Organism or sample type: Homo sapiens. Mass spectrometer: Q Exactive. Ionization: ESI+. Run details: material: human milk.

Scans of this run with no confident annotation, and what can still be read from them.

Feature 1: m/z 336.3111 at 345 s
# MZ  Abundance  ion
57.0704  3
89.0598  80
90.0632  4
107.0704  5  C4H11O3+
133.0860  15
151.0966  100  C6H15O4+
152.0999  7
-> Likely Triethylene Glycol Monododecyl Ether, CCCCCCCCCCCCOCCOCCOCCO or a close isomer (C18H38O4, [M+NH4]+). Likely class: Organooxygen compounds. Estimated probability 0.78.
Ranked candidates for C18H38O4 [M+NH4]+: Triethylene Glycol Monododecyl Ether, CCCCCCCCCCCCOCCOCCOCCO (0.78); 2-[2-(2-dodecan-2-yloxyethoxy)ethoxy]ethanol, CCCCCCCCCCC(C)OCCOCCOCCO (0.05); 2-[2-(2-dodecan-3-yloxyethoxy)ethoxy]ethanol, CCCCCCCCCC(CC)OCCOCCOCCO (0.04); none of these (0.13)

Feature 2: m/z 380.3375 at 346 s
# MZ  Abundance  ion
71.0859  2
89.0598  73
90.0631  3
107.0704  7  C4H11O3+
133.0860  38
134.0894  3
151.0967  6  C6H15O4+
177.1124  7
195.1228  100  C8H19O5+
196.1261  9
-> Tentatively 3,6,9,12-Tetraoxatetracosan-1-ol, CCCCCCCCCCCCOCCOCCOCCOCCO or a related isomer (C20H42O5, [M+NH4]+). Likely class: Organooxygen compounds. Estimated probability 0.69.
Ranked candidates for C20H42O5 [M+NH4]+: 3,6,9,12-Tetraoxatetracosan-1-ol, CCCCCCCCCCCCOCCOCCOCCOCCO (0.69); 2-[2-[2-(2-dodecan-2-yloxyethoxy)ethoxy]ethoxy]ethanol, CCCCCCCCCCC(C)OCCOCCOCCOCCO (0.09); 2-[2-[2-(2-dodecan-3-yloxyethoxy)ethoxy]ethoxy]ethanol, CCCCCCCCCC(CC)OCCOCCOCCOCCO (0.06); none of these (0.16)

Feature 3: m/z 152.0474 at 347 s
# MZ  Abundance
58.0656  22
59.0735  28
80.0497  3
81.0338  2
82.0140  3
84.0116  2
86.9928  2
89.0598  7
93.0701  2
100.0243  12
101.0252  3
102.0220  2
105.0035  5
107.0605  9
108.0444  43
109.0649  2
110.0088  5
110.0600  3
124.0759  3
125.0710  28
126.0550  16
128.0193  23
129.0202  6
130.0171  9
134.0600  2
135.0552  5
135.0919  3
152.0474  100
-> Ion formula C6H11KNO+; adduct and structure open. Another ion of the same compound would help confirm this.

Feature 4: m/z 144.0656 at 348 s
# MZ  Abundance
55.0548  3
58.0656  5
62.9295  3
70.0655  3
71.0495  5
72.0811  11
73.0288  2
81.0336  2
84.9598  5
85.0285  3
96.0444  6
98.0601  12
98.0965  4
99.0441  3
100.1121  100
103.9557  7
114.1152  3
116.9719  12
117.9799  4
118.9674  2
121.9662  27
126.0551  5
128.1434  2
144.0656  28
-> Ion formula C6H10NO3+; adduct and structure open. Another ion of the same compound would help confirm this. Much of the strong signal is not assigned to this ion.

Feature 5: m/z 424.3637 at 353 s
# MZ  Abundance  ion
57.0704  17  C4H9+
58.9319  3
71.0858  11  C5H11+
74.0967  4
85.1013  7  C6H13+
89.0598  100
90.9766  6
91.8929  4
107.0703  5  C4H11O3+
133.0860  51
147.1725  4
177.1126  8
220.9356  5
235.0331  5
239.1490  26  C10H23O6+
240.1528  6
358.8768  4
-> Likely Laureth-5, CCCCCCCCCCCCOCCOCCOCCOCCOCCO or a close isomer (C22H46O6, [M+NH4]+). Likely class: Organooxygen compounds. Estimated probability 0.76.
Ranked candidates for C22H46O6 [M+NH4]+: Laureth-5, CCCCCCCCCCCCOCCOCCOCCOCCOCCO (0.48); CCCCCCCCCCC(C)OCCOCCOCCOCCOCCO (0.17); CCCCCCCCCC(CC)OCCOCCOCCOCCOCCO (0.09); CCCCCCCC(CCCC)OCCOCCOCCOCCOCCO (0.04); none of these (0.22)

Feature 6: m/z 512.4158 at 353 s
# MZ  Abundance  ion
51.0484  5
57.0704  4  C4H9+
89.0598  100  C4H9O2+
121.0637  5
132.8716  5
133.0859  53  C6H13O3+
177.1124  13  C8H17O4+
240.9034  5
264.2687  9  C18H34N+
265.2725  13
311.2952  7
323.1188  6
327.2020  31  C14H31O8+
348.1665  6
368.3512  12
-> Tentatively Dodecylheptaglycol, CCCCCCCCCCCCOCCOCCOCCOCCOCCOCCOCCO or a related isomer (C26H54O8, [M+NH4]+). Likely class: Organooxygen compounds. Estimated probability 0.52.
Ranked candidates for C26H54O8 [M+NH4]+: Dodecylheptaglycol, CCCCCCCCCCCCOCCOCCOCCOCCOCCOCCOCCO (0.52); none of these (0.48)

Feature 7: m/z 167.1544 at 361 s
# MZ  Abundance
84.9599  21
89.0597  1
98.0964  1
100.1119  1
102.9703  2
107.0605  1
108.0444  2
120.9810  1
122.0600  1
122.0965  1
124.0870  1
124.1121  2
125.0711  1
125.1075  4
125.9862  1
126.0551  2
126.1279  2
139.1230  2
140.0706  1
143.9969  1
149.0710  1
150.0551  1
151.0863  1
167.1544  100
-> Best ion formula, uncertain: C10H19N2+. Possibly formed in the source.

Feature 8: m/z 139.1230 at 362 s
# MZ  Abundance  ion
70.0655  3  C4H8N+ (loss of C4H7N)
72.9373  1
73.0287  2
74.0967  27  C4H12N+ (loss of C4H3N)
81.0336  2
94.0653  3  C6H8N+ (loss of C2H7N)
96.0808  1  C6H10N+ (loss of C2H5N)
97.0648  1
97.0760  4  C5H9N2+ (loss of C3H6)
98.0965  7  C6H12N+ (loss of C2H3N)
98.9614  2
99.0554  1
108.0444  1
111.0918  6  C6H11N2+ (loss of C2H4)
111.9684  2
112.0394  1
112.9667  2
113.9637  2
114.0892  2
116.9720  11
117.9797  1
119.8770  1
121.0397  2
121.0763  2
122.0602  4
124.1123  1
139.1230  100  precursor
-> Best ion formula, uncertain: C8H15N2+. Estimated probability 0.88.

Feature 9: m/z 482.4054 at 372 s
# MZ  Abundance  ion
55.9176  2
57.9769  2
61.9269  2
62.0605  3
68.9550  2
70.0339  2
71.0019  2
71.0858  4
85.1013  3
89.0598  100
133.0860  80
133.9718  2
134.0893  3
177.1123  26
195.1226  4  C8H19O5+
239.1489  5  C10H23O6+
283.1753  68  C12H27O7+
284.1785  9
341.3051  7
-> Ion C25H56NO7+, likely [M+NH4]+ of C25H52O7; structure open. Estimated probability 0.88.
Ranked candidates for C25H52O7 [M+NH4]+: CCCCCCCCCCCCCOCCOCCOCCOCCOCCOCCO (0.27); CCCCCCCCCCCC(C)OCCOCCOCCOCCOCCOCCO (in silico) (0.08); none of these (0.65)

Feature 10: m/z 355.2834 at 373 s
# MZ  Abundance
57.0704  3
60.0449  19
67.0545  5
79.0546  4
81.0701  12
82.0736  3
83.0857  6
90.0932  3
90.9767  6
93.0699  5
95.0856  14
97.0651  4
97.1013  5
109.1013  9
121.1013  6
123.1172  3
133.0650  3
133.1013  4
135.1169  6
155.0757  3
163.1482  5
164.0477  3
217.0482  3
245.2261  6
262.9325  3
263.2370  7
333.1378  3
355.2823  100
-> By mass alone: 163.1482 C12H19+, 135.1169 C10H15+, 133.1013 C10H13+, 123.1172 C9H15+, 121.1013 C9H13+, 109.1013 C8H13+, 97.1013 C7H13+, 97.0651 C6H9O+, 95.0856 C7H11+, 93.0699 C7H9+, 83.0857 C6H11+, 81.0701 C6H9+, 79.0546 C6H7+, 67.0545 C5H7+, 57.0704 C4H9+. No formula scored well. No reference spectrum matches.

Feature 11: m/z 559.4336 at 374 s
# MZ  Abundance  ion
57.0703  3  C4H9+
57.9826  3
67.0547  5  C5H7+
86.9825  3
95.0855  3  C7H11+
109.1011  4  C8H13+
124.1576  3
257.2116  16  C15H29O3+
279.1933  5  C15H28NaO3+
303.2301  9  C18H32NaO2+
305.7957  4
308.2580  4
337.2750  4  C21H37O3+
345.7893  4
359.2552  5  C21H36NaO3+
559.4335  100  precursor
-> Best ion formula, uncertain: C33H60NaO5+.

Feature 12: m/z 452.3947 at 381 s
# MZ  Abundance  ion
57.0704  4
71.0859  3
89.0598  100
90.0632  4
107.0703  3
133.0860  67
134.0892  5
151.0965  7  C6H15O4+
177.1122  7
195.1228  3
239.1490  68  C10H23O6+
240.1523  7
-> Likely CCCCCCCCCCCCCCOCCOCCOCCOCCOCCO or a close isomer (C24H50O6, [M+NH4]+). Likely class: Organooxygen compounds. Estimated probability 0.75.
Ranked candidates for C24H50O6 [M+NH4]+: CCCCCCCCCCCCCCOCCOCCOCCOCCOCCO (0.75); none of these (0.25)

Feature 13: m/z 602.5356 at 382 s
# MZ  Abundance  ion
55.0547  13  C4H7+
57.0704  33  C4H9+
67.0547  17  C5H7+
69.0702  18  C5H9+
71.0859  33  C5H11+
81.0701  29  C6H9+
83.0857  16  C6H11+
85.1013  11  C6H13+
93.0700  10  C7H9+
95.0856  31  C7H11+
97.1012  15  C7H13+
109.1014  10  C8H13+
121.1013  11  C9H13+
123.1169  10  C9H15+
135.1167  14  C10H15+
137.1324  7  C10H17+
149.9107  7
226.8194  7
285.2425  38  C17H33O3+
291.0736  7
311.2581  55  C19H35O3+
312.2626  10
313.2739  100  C19H37O3+
314.2776  32
339.2907  17
453.0882  7
549.4836  12
588.9307  9
-> Best ion formula, uncertain: C35H72NO6+.

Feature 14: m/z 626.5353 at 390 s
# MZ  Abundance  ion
55.0547  15  C4H7+
57.0704  33  C4H9+
67.0546  27  C5H7+
69.0702  18  C5H9+
71.0859  41  C5H11+
81.0701  47  C6H9+
83.0857  28  C6H11+
85.1013  8  C6H13+
89.0597  18
95.0856  49  C7H11+
97.1012  17  C7H13+
99.0804  10  C6H11O+
107.0856  15  C8H11+
109.1014  26  C8H13+
121.1013  26  C9H13+
123.1168  17  C9H15+
137.1328  10  C10H17+
149.1324  17  C11H17+
219.2111  12  C16H27+
237.2215  14  C16H29O+
257.2479  12  C16H33O2+
311.2579  20  C19H35O3+
313.2740  100  C19H37O3+
314.2770  16
327.2542  10  C19H35O4+
339.2899  16  C21H39O3+
353.2685  12  C21H37O4+
525.0955  8
-> Ion C37H72NO6+, likely [M+NH4]+ of C37H68O6; structure open. Likely class: Glycerolipids. Estimated probability 0.97.

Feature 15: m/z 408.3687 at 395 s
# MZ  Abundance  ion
57.0704  7  C4H9+
65.0719  3
71.0858  11  C5H11+
72.0817  3
85.1013  3
89.0598  100
133.0860  34
149.0236  5
151.0967  4  C6H15O4+
177.1124  7
195.1228  69  C8H19O5+
196.1260  9
220.1644  4
301.7900  4
319.7159  4
343.6673  4
384.7603  5
-> Tentatively 2-[2-[2-(2-tetradecoxyethoxy)ethoxy]ethoxy]ethanol, CCCCCCCCCCCCCCOCCOCCOCCOCCO or a related isomer (C22H46O5, [M+NH4]+). Likely class: Organooxygen compounds. Estimated probability 0.63.
Ranked candidates for C22H46O5 [M+NH4]+: 2-[2-[2-(2-tetradecoxyethoxy)ethoxy]ethoxy]ethanol, CCCCCCCCCCCCCCOCCOCCOCCOCCO (0.63); none of these (0.37)

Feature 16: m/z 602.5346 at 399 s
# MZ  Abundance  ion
55.0548  7  C4H7+
57.0339  8  C3H5O+
57.0704  23  C4H9+
67.0546  17  C5H7+
69.0703  14  C5H9+
71.0859  26  C5H11+
74.0966  8
81.0701  28  C6H9+
83.0857  22  C6H11+
85.1014  10  C6H13+
89.0597  8
91.8900  9
95.0857  38  C7H11+
97.1013  14  C7H13+
104.0549  6
109.1012  18  C8H13+
111.1170  10  C8H15+
121.1013  10  C9H13+
123.1169  11  C9H15+
135.1169  8  C10H15+
137.1326  6  C10H17+
237.2214  8  C16H29O+
285.2429  20  C17H33O3+
311.2580  51  C19H35O3+
312.2616  12
313.2740  100  C19H37O3+
314.2776  22
549.4886  11  C35H65O4+ (loss of 2 H2O + NH3)
-> Best ion formula, uncertain: C35H72NO6+.

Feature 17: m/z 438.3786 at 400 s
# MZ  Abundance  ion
57.0704  6  C4H9+
71.0858  6  C5H11+
89.0598  100
90.0633  3
91.8901  7
95.0856  6  C7H11+
107.0700  4
109.1014  4  C8H13+
133.0861  75
134.0894  5
151.0966  4  C6H15O4+
177.1122  8
195.1231  7  C8H19O5+
205.2236  4
209.0579  4
212.2158  4
213.0654  4
239.1490  69  C10H23O6+
240.1530  10
256.7235  4
-> Ion C23H52NO6+, likely [M+NH4]+ of C23H48O6; structure open. Likely class: Organooxygen compounds. Estimated probability 0.90.
Ranked candidates for C23H48O6 [M+NH4]+: 2-[2-[2-[2-(2-tridecoxyethoxy)ethoxy]ethoxy]ethoxy]ethanol, CCCCCCCCCCCCCOCCOCCOCCOCCOCCO (0.13); CCCCCCCCCCCC(C)OCCOCCOCCOCCOCCO (in silico) (0.08); CCCCCCCC(CCCCC)OCCOCCOCCOCCOCCO (0.03); none of these (0.76)

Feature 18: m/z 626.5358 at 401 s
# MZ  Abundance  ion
57.0704  26  C4H9+
67.0546  21  C5H7+
69.0702  14  C5H9+
71.0859  25  C5H11+
81.0701  28  C6H9+
83.0857  17  C6H11+
85.1012  7  C6H13+
89.0598  10
93.0700  8  C7H9+
95.0857  34  C7H11+
97.1013  8  C7H13+
99.0805  9  C6H11O+
107.0857  9  C8H11+
109.1012  19  C8H13+
121.1013  9  C9H13+
123.1171  10  C9H15+
135.1169  12  C10H15+
149.1326  7  C11H17+
219.2108  7  C16H27+
279.2322  8  C18H31O2+
311.2577  15  C19H35O3+
313.2740  100  C19H37O3+
314.2776  17
327.2524  15  C19H35O4+
337.2730  7  C21H37O3+
339.2893  30  C21H39O3+
353.2692  9  C21H37O4+
591.4975  7  C37H67O5+ (loss of H2O + NH3)
-> Ion C37H72NO6+, likely [M+NH4]+ of C37H68O6; structure open. Likely class: Glycerolipids. Estimated probability 0.98.

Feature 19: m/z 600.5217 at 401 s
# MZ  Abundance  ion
55.0548  7  C4H7+
57.0341  9  C3H5O+
57.0704  29  C4H9+
67.0546  21  C5H7+
69.0703  23  C5H9+
71.0859  25  C5H11+
81.0701  31  C6H9+
83.0858  28  C6H11+
85.1014  21  C6H13+
89.0600  16
93.0700  9  C7H9+
95.0857  38  C7H11+
97.1013  17  C7H13+
109.1012  24  C8H13+
111.1170  11  C8H15+
121.1013  20  C9H13+
123.1170  14  C9H15+
133.0863  11
135.1170  14  C10H15+
149.1323  10  C11H17+
191.1796  11  C14H23+
285.2428  68  C17H33O3+
311.2590  29  C19H35O3+
313.2739  100  C19H37O3+
314.2771  12
327.2533  13  C19H35O4+
533.4178  12
549.4879  14
-> Ion C35H70NO6+, likely [M+NH4]+ of C35H66O6; structure open. Likely class: Glycerolipids. Estimated probability 0.90.
